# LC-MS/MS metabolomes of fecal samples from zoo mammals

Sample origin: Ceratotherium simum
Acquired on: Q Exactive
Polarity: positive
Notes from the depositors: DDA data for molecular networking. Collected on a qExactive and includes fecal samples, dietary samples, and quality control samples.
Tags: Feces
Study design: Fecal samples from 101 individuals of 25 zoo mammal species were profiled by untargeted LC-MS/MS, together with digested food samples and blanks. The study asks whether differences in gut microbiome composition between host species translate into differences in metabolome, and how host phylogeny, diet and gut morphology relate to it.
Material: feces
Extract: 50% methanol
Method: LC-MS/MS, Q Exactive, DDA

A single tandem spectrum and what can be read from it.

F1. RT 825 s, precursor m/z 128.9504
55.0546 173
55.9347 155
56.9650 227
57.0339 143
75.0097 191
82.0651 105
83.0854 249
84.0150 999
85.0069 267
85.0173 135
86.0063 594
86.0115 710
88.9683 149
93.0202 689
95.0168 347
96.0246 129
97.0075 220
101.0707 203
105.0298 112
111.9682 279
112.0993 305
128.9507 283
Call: Reads as iron adduct ion (FeC2H3NO2+). This scan alone may not settle the call.
